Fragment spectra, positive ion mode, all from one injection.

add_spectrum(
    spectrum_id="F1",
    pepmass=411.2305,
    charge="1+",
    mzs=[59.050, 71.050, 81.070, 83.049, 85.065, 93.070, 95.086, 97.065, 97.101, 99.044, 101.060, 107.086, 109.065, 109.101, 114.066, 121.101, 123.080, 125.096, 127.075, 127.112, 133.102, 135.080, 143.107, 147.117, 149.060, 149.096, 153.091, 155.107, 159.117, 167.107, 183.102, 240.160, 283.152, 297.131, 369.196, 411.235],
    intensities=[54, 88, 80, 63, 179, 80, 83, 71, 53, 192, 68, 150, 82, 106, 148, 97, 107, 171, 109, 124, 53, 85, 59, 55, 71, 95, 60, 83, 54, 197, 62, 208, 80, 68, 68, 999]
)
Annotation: By mass alone: 159.117 C12H15+, 155.107 C9H15O2+, 147.117 C11H15+, 133.102 C10H13+, 121.101 C9H13+, 109.101 C8H13+, 109.065 C7H9O+, 107.086 C8H11+, 101.060 C5H9O2+, 99.044 C5H7O2+, 97.101 C7H13+, 95.086 C7H11+, 93.070 C7H9+, 85.065 C5H9O+, 83.049 C5H7O+, 81.070 C6H9+, 71.050 C4H7O+, 59.050 C3H7O+. Candidate ion formulas, none certain: C21H35N2O4S+, score 0.23. It comes off at 190 s.

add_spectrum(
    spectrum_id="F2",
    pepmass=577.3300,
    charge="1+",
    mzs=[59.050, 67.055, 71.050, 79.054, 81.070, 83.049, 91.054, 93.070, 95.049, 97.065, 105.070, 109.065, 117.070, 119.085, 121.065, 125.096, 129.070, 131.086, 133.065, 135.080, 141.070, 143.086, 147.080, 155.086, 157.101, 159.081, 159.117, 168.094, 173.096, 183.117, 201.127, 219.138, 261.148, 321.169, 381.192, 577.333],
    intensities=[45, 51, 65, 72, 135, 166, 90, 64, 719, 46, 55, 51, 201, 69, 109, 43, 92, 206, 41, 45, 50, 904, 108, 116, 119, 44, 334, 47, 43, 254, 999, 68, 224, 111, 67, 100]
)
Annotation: By mass alone: 159.117 C12H15+, 157.101 C12H13+, 155.086 C12H11+, 143.086 C11H11+, 141.070 C11H9+, 131.086 C10H11+, 129.070 C10H9+, 119.085 C9H11+, 117.070 C9H9+, 105.070 C8H9+, 93.070 C7H9+, 91.054 C7H7+, 83.049 C5H7O+, 81.070 C6H9+, 79.054 C6H7+, 71.050 C4H7O+, 67.055 C5H7+. Candidate ion formulas, none certain: C39H45O4+, score 0.38. It comes off at 191 s.

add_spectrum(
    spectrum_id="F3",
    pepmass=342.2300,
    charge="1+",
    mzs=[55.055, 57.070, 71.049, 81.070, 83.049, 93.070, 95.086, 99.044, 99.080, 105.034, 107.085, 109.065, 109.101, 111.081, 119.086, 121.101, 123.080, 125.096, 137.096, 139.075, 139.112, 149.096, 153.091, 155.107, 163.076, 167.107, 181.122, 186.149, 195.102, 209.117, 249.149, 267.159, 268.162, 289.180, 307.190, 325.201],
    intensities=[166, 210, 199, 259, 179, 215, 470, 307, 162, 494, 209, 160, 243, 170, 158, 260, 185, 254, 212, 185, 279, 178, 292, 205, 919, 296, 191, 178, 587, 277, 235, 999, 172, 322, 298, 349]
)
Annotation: By mass alone: 121.101 C9H13+, 119.086 C9H11+, 111.081 C7H11O+, 109.101 C8H13+, 107.085 C8H11+, 95.086 C7H11+, 93.070 C7H9+, 83.049 C5H7O+, 81.070 C6H9+, 71.049 C4H7O+, 57.070 C4H9+, 55.055 C4H7+. It comes off at 191 s.

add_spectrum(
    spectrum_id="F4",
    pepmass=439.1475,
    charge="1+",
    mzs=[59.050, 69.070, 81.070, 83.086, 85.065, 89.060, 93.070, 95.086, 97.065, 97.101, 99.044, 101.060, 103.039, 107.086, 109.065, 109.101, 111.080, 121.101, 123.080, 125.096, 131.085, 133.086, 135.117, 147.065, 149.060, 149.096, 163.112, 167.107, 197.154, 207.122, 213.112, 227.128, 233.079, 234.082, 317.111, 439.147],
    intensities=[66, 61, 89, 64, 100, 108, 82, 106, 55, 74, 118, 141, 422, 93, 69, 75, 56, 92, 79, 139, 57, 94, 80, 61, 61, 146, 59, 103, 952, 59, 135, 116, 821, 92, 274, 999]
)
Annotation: By mass alone: 135.117 C10H15+, 131.085 C10H11+, 121.101 C9H13+, 109.101 C8H13+, 109.065 C7H9O+, 107.086 C8H11+, 103.039 C4H7O3+, 101.060 C5H9O2+, 97.101 C7H13+, 97.065 C6H9O+, 95.086 C7H11+, 93.070 C7H9+, 89.060 C4H9O2+, 85.065 C5H9O+, 83.086 C6H11+, 81.070 C6H9+, 69.070 C5H9+, 59.050 C3H7O+. It comes off at 191 s.

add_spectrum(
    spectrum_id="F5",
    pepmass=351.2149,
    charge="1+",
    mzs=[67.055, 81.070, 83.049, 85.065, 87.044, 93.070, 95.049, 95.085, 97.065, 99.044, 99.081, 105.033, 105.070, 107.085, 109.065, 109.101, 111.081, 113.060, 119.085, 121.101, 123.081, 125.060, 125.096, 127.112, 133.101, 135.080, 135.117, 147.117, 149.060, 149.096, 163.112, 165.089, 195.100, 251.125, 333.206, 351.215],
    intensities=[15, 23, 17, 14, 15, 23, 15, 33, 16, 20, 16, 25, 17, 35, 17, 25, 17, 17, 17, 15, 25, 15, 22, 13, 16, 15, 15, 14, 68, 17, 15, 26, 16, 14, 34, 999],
    ann=["C5H7+", "C6H9+", "C5H7O+", "C5H9O+", "C4H7O2+", "C7H9+", "C6H7O+", "C7H11+", "C6H9O+", "C5H7O2+", "C6H11O+", "C7H5O+", "C8H9+", "C8H11+", "C7H9O+", "C8H13+", "C7H11O+", "C6H9O2+", "C9H11+", "C9H13+", "C8H11O+", "C7H9O2+", "C8H13O+", "C8H15O+", "C10H13+", "C9H11O+", "C10H15+", "C11H15+", "C9H9O2+", "C10H13O+", "C11H15O+", "C8H14NaO2+", "C9H16NaO3+", "C12H20NaO4+", "C18H30NaO4+", "C18H32NaO5+ (precursor)"]
)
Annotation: Ion formula probably C18H32NaO5+. It comes off at 192 s.

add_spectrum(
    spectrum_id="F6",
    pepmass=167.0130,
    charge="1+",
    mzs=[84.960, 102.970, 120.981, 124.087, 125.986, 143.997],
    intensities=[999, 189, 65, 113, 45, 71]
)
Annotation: Reads as inorganic or metal-containing ion. It comes off at 192 s.

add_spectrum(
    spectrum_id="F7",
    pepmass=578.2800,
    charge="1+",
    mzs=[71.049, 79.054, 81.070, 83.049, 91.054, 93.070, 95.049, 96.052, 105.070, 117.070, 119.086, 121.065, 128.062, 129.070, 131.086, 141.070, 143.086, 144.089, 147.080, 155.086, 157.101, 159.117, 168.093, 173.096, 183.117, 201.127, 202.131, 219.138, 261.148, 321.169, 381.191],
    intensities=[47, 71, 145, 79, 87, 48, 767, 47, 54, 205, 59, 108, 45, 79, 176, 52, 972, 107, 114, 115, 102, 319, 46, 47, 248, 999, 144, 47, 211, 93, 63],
    ann=["C4H7O+", "C6H7+", "C6H9+", "C5H7O+", "C7H7+", "C7H9+", "C6H7O+", "", "C8H9+", "C9H9+", "C9H11+", "C8H9O+", "", "C10H9+", "C10H11+", "C11H9+", "C11H11+", "", "C10H11O+", "C12H11+", "C12H13+", "C12H15+", "", "C12H13O+", "C14H15+", "C14H17O+", "", "C14H19O2+", "C16H21O3+", "C18H25O5+", "C20H29O7+"]
)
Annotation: Ion C26H44NO13+, likely [M+NH4]+ of C26H40O13; structure open. It comes off at 192 s.

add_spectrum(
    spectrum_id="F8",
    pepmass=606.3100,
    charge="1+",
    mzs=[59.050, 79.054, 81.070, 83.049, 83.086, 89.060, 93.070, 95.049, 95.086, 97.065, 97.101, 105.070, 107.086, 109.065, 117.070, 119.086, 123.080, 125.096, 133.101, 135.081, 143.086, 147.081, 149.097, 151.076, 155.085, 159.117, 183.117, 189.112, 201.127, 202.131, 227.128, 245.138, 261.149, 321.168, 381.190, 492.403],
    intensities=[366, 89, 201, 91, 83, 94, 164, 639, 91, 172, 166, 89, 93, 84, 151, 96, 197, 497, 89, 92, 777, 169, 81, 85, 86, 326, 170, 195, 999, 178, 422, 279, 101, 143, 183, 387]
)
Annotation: By mass alone: 159.117 C12H15+, 155.085 C12H11+, 149.097 C10H13O+, 143.086 C11H11+, 135.081 C9H11O+, 133.101 C10H13+, 119.086 C9H11+, 117.070 C9H9+, 107.086 C8H11+, 105.070 C8H9+, 97.101 C7H13+, 95.086 C7H11+, 93.070 C7H9+, 89.060 C4H9O2+, 83.086 C6H11+, 83.049 C5H7O+, 81.070 C6H9+, 79.054 C6H7+, 59.050 C3H7O+. Candidate ion formulas, none certain: C28H48NO13+, score 0.25. It comes off at 192 s.

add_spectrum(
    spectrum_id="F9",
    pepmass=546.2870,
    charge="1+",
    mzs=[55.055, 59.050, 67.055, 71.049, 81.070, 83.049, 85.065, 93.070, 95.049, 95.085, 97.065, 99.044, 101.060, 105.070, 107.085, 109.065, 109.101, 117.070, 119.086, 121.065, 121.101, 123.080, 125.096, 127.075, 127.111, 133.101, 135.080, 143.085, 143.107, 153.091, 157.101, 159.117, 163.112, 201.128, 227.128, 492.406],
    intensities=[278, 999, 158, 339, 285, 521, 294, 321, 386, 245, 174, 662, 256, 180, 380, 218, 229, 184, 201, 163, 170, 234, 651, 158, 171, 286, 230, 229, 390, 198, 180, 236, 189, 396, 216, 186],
    ann=["C4H7+", "C3H7O+", "C5H7+", "C4H7O+", "C6H9+", "C5H7O+", "C5H9O+", "C7H9+", "C6H7O+", "C7H11+", "C6H9O+", "C5H7O2+", "C5H9O2+", "C8H9+", "C8H11+", "C7H9O+", "C8H13+", "C9H9+", "C9H11+", "C8H9O+", "C9H13+", "C8H11O+", "C8H13O+", "C7H11O2+", "C8H15O+", "C10H13+", "C9H11O+", "C11H11+", "C8H15O2+", "C9H13O2+", "C12H13+", "C12H15+", "C11H15O+", "C14H17O+", "C12H19O4+", ""]
)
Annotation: Ion formula probably C24H45NNaO11+. Another ion of the same compound would help confirm this. It comes off at 193 s.

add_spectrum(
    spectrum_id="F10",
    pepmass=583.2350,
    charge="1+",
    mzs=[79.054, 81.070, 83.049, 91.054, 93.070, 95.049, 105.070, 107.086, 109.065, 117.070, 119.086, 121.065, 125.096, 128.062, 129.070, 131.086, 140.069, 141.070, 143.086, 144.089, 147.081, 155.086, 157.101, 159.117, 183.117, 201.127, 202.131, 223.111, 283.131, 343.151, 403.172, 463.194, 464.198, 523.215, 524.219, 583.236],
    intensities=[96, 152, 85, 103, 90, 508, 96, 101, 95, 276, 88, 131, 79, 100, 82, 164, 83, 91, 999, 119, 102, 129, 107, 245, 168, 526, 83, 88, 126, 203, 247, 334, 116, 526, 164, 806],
    ann=["C6H7+", "C6H9+", "C5H7O+", "C7H7+", "C7H9+", "C6H7O+", "C8H9+", "C8H11+", "C7H9O+", "C9H9+", "C9H11+", "C8H9O+", "C8H13O+", "", "C10H9+", "C10H11+", "", "C11H9+", "C11H11+", "", "C10H11O+", "C12H11+", "C12H13+", "C12H15+", "C14H15+", "C14H17O+", "", "", "C16H20NaO3+", "C18H24NaO5+", "C20H28NaO7+", "", "", "C24H36NaO11+", "", "C26H40NaO13+ (precursor)"]
)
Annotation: Ion formula probably C26H40NaO13+. It comes off at 193 s.

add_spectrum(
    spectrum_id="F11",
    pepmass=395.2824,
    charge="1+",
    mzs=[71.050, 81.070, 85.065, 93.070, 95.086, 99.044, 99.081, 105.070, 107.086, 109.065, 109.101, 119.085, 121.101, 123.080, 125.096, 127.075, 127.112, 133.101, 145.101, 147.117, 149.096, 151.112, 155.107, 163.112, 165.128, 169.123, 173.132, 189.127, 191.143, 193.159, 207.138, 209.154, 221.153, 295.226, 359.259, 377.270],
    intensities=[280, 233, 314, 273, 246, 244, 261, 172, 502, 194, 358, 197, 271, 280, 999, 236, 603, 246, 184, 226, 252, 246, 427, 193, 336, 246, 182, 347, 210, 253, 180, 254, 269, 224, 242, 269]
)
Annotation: By mass alone: 173.132 C13H17+, 169.123 C10H17O2+, 165.128 C11H17O+, 155.107 C9H15O2+, 149.096 C10H13O+, 147.117 C11H15+, 145.101 C11H13+, 133.101 C10H13+, 121.101 C9H13+, 119.085 C9H11+, 109.101 C8H13+, 107.086 C8H11+, 105.070 C8H9+, 99.081 C6H11O+, 95.086 C7H11+, 93.070 C7H9+, 85.065 C5H9O+, 81.070 C6H9+, 71.050 C4H7O+. Candidate ion formulas, none certain: C22H40N2O2P+, score 0.23. It comes off at 193 s.

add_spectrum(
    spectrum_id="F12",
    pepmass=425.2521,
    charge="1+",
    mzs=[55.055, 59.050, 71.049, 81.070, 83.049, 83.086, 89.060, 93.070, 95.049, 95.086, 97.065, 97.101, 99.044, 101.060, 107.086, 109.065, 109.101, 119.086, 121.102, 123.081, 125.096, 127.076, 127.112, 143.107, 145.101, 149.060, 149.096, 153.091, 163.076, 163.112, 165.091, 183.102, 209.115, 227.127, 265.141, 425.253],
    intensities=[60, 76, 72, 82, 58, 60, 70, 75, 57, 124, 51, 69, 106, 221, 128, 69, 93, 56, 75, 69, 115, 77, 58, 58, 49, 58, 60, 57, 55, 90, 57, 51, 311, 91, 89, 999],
    ann=["C4H7+", "C3H7O+", "C4H7O+", "C6H9+", "C5H7O+", "C6H11+", "C4H9O2+", "C7H9+", "C6H7O+", "C7H11+", "C6H9O+", "C7H13+", "C5H7O2+", "C5H9O2+", "C8H11+", "C7H9O+", "C8H13+", "C9H11+", "C9H13+", "C8H11O+", "C8H13O+", "C7H11O2+", "C8H15O+", "C8H15O2+", "C11H13+", "C9H9O2+", "C10H13O+", "C9H13O2+", "C10H11O2+", "C11H15O+", "C10H13O2+", "C10H15O3+", "C10H18NaO3+", "C12H19O4+", "C13H22NaO4+", "C21H38NaO7+ (precursor)"]
)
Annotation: Ion formula probably C21H38NaO7+. This scan alone may not settle the call. It comes off at 193 s.

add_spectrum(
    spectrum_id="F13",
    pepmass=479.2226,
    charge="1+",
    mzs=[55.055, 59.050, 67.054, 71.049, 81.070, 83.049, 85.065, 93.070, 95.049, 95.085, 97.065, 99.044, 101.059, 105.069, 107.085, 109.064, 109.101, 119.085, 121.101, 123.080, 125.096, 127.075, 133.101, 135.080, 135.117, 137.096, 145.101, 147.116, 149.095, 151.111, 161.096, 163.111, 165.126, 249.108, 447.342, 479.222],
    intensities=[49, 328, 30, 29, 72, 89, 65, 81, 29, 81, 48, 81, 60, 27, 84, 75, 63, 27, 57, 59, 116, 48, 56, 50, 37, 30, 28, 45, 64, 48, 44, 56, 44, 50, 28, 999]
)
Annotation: By mass alone: 147.116 C11H15+, 145.101 C11H13+, 135.117 C10H15+, 133.101 C10H13+, 121.101 C9H13+, 119.085 C9H11+, 109.101 C8H13+, 107.085 C8H11+, 105.069 C8H9+, 95.085 C7H11+, 93.070 C7H9+, 83.049 C5H7O+, 81.070 C6H9+, 71.049 C4H7O+, 67.054 C5H7+, 59.050 C3H7O+, 55.055 C4H7+. Candidate ion formulas, none certain: C32H31O4+, score 0.38; C20H35N2O11+, score 0.30. It comes off at 194 s.

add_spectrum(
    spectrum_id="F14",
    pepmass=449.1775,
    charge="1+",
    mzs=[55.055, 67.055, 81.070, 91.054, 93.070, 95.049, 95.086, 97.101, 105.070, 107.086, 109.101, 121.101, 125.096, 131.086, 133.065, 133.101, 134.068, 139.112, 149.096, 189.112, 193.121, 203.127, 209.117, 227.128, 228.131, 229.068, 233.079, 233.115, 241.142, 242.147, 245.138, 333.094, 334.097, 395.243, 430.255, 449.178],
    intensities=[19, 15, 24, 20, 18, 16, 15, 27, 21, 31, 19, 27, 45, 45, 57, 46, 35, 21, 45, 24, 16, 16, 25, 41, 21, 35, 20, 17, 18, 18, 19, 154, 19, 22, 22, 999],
    ann=["C4H7+", "C5H7+", "C6H9+", "C7H7+", "C7H9+", "C6H7O+", "C7H11+", "C7H13+", "C8H9+", "C8H11+", "C8H13+", "C9H13+", "C8H13O+", "C10H11+", "C9H9O+", "C10H13+", "", "C9H15O+", "C10H13O+", "C9H17O4+", "C10H18NaO2+", "C10H19O4+", "C12H17O3+", "C12H19O4+", "", "C8H14NaO6+", "C11H14NaO4+", "C12H18NaO3+", "", "", "C12H21O5+", "C15H18NaO7+", "", "", "", "C21H30NaO9+ (precursor)"]
)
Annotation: Ion C21H30NaO9+, likely [M+Na]+ of C21H30O9; structure open. Another ion of the same compound would help confirm this. It comes off at 194 s.

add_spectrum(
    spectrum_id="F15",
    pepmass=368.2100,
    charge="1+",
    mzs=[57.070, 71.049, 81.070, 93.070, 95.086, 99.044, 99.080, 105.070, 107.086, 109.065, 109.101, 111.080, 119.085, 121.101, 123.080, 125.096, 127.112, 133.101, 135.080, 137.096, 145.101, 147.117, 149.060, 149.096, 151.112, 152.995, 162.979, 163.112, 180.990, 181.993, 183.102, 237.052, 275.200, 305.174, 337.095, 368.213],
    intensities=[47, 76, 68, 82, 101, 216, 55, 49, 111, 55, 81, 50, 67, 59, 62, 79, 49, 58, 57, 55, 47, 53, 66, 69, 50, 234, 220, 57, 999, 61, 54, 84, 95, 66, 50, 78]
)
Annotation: By mass alone: 163.112 C11H15O+, 147.117 C11H15+, 137.096 C9H13O+, 133.101 C10H13+, 121.101 C9H13+, 119.085 C9H11+, 109.101 C8H13+, 109.065 C7H9O+, 107.086 C8H11+, 95.086 C7H11+, 93.070 C7H9+, 81.070 C6H9+, 71.049 C4H7O+. It comes off at 194 s.

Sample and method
Sample origin: Homo sapiens
Mass spectrometer: Q Exactive
Sample: extract: ethanol-water (9:1); method: C18 reverse phase, positive ESI, Q Exactive; time: day 4; material: feces
Tags: SEED, untargeted metabolomics, fecal
